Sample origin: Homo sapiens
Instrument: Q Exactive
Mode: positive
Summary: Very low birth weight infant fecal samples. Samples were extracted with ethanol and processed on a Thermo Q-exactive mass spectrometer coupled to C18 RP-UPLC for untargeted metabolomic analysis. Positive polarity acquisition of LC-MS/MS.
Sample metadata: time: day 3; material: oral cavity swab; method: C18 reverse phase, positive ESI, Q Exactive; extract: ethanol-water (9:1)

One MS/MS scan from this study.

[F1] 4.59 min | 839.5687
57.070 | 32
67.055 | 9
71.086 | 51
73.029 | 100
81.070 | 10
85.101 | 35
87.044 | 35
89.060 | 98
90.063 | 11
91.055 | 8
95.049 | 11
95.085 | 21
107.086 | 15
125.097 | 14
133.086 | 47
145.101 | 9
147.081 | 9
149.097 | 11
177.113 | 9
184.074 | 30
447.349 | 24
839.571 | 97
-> Ion C41H84NaO15+, likely [M+Na]+ of C41H84O15; structure open. Another ion of the same compound would help confirm this. Confidence 0.74.
Assigned peaks: 839.571 = precursor; 447.349 = C28H47O4+; 184.074 = C9H12O4+•; 177.113 = C8H17O4+; 149.097 = C10H13O+; 147.081 = C10H11O+; 145.101 = C11H13+; 133.086 = C6H13O3+; 107.086 = C8H11+; 95.085 = C7H11+; 95.049 = C6H7O+; 91.055 = C7H7+; 89.060 = C4H9O2+; 87.044 = C4H7O2+; 85.101 = C6H13+; 81.070 = C6H9+; 73.029 = C3H5O2+; 71.086 = C5H11+; 67.055 = C5H7+; 57.070 = C4H9+
